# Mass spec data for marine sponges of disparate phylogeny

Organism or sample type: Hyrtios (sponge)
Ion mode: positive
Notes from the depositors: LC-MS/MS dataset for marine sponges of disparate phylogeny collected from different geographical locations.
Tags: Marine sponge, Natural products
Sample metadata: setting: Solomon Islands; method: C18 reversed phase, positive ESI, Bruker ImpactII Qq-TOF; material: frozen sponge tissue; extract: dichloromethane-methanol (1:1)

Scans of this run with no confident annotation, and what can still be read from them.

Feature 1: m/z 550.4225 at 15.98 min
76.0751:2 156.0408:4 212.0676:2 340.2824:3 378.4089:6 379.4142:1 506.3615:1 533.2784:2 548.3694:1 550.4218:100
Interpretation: Ranked ion formulas (unconfirmed): C29H61NO6P+, score 0.67. Top candidate: [M+H]+ of C29H60NO6P. If C29H61NO6P+: peaks explained: 506.3615 C26H53NO6P+, 378.4089 C26H52N+, 340.2824 C20H38NO3+, 212.0676 C6H15NO5P+, 156.0408 C3H11NO4P+, 76.0751 C3H10NO+.

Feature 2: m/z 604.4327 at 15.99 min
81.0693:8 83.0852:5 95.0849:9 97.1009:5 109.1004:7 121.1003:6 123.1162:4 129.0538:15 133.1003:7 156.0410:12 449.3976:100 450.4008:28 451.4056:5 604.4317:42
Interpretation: C32H63NO7P+; most likely C32H62NO7P as [M+H]+. No structure assigned.
Possible structures for C32H62NO7P [M+H]+ (probability): CCCCCCCCCCCCCCCCC=CCCC=CCCCC(=O)OCC(O)COP(=O)(O)OCCNC (in silico): 18%; not listed: 82%
Peak formulas, by exact mass: 81.0693 = C6H9+; 83.0852 = C6H11+; 95.0849 = C7H11+; 97.1009 = C7H13+; 109.1004 = C8H13+; 121.1003 = C9H13+; 123.1162 = C9H15+; 129.0538 = C6H9O3+; 133.1003 = C10H13+; 156.0410 = C3H11NO4P+; 449.3976 = C29H53O3+; 604.4317 = precursor

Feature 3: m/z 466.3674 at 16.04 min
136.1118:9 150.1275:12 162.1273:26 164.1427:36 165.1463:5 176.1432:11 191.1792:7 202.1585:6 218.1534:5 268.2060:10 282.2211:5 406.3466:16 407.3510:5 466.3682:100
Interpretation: C31H48NO2+; most likely C31H47NO2 as [M+H]+. No structure assigned.
Possible structures for C31H47NO2 [M+H]+ (probability): CC(=O)OC1CC2C3(C)CCCC(C)(C)C3CCC2(C)C2C=Cc3cn(CC(C)C)cc3C12C: 21%; C=C(C)C1CCC2(C)C(CC=C3C4CC(C)(C)CCC4(C(=O)OC)CCC32C)C1(C)CCC#N: 4%; CC1(C)CCC2(C)CCC3(C)C(C(=O)CC4C5(C)Cc6cnoc6C(C)(C)C5CCC43C)C2C1: 4%; not listed: 71%
Peak formulas, by exact mass: 136.1118 = C9H14N+; 150.1275 = C10H16N+; 162.1273 = C11H16N+; 164.1427 = C11H18N+; 176.1432 = C12H18N+; 202.1585 = C14H20N+; 218.1534 = C14H20NO+; 268.2060 = C19H26N+; 282.2211 = C20H28N+; 406.3466 = C29H44N+ (loss of C2H4O2); 466.3682 = precursor

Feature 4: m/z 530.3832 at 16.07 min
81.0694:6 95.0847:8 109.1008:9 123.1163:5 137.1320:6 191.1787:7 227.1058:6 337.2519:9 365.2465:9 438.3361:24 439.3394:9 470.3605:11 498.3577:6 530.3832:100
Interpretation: C32H52NO5+; most likely C32H51NO5 as [M+H]+. No structure assigned.
Peak formulas, by exact mass: 81.0694 = C6H9+; 95.0847 = C7H11+; 109.1008 = C8H13+; 123.1163 = C9H15+; 137.1320 = C10H17+; 227.1058 = C15H15O2+; 337.2519 = C24H33O+; 438.3361 = C29H44NO2+ (loss of C3H8O3); 470.3605 = C30H48NO3+ (loss of C2H4O2); 498.3577 = C31H48NO4+ (loss of CH4O); 530.3832 = precursor

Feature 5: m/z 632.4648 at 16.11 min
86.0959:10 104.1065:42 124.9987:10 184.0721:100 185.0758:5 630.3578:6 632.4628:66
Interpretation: Probably LPC 26:2, C34H66NO7P, as [M+H]+.
Peak formulas, by exact mass: 86.0959 = C5H12N+; 104.1065 = C5H14NO+; 124.9987 = C2H6O4P+; 184.0721 = C5H15NO4P+; 632.4628 = precursor

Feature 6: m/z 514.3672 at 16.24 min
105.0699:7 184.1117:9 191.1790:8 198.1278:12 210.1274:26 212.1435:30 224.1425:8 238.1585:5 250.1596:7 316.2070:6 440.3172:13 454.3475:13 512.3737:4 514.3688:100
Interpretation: C35H48NO2+; most likely C35H47NO2 as [M+H]+. No structure assigned.
Possible structures for C35H47NO2 [M+H]+ (probability): CC(=O)OC1CC2C3(C)CCCC(C)(C)C3CCC2(C)C2C=Cc3cn(CCc4ccccc4)cc3C12C: 44%; not listed: 56%
Peak formulas, by exact mass: 105.0699 = C8H9+; 184.1117 = C13H14N+; 198.1278 = C14H16N+; 210.1274 = C15H16N+; 212.1435 = C15H18N+; 224.1425 = C16H18N+; 238.1585 = C17H20N+; 250.1596 = C18H20N+; 454.3475 = C33H44N+ (loss of C2H4O2); 514.3688 = precursor

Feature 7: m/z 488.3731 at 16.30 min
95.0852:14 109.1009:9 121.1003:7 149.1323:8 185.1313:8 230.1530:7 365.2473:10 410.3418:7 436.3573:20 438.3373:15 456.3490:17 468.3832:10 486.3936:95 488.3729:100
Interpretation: Tentative composition C30H50NO4+.

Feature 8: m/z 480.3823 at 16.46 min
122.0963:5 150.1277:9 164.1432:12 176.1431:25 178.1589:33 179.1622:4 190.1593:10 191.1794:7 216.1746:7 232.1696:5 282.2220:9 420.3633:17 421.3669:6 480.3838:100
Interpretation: Tentatively CCC(C)Cn1cc2c(c1)C1(C)C(OC(C)=O)CC3C4(C)CCCC(C)(C)C4CCC3(C)C1C=C2 or a related isomer (C32H49NO2, [M+H]+).
Possible structures for C32H49NO2 [M+H]+ (probability): CCC(C)Cn1cc2c(c1)C1(C)C(OC(C)=O)CC3C4(C)CCCC(C)(C)C4CCC3(C)C1C=C2: 18%; CC(=O)OC1CCC2(C)C(CCC3(C)C2CC=C2C4CC(C)(C)CCC4(C#N)CCC23C)C1(C)C: 4%; C=C(C)C1CCC2(C#N)CCC3(C)C(CCC4C5(C)CCC(OC(C)=O)C(C)(C)C5CCC43C)C12: 3%; not listed: 75%
Peak formulas, by exact mass: 122.0963 = C8H12N+; 150.1277 = C10H16N+; 164.1432 = C11H18N+; 176.1431 = C12H18N+; 178.1589 = C12H20N+; 190.1593 = C13H20N+; 216.1746 = C15H22N+; 232.1696 = C15H22NO+; 282.2220 = C20H28N+; 420.3633 = C30H46N+ (loss of C2H4O2); 480.3838 = precursor
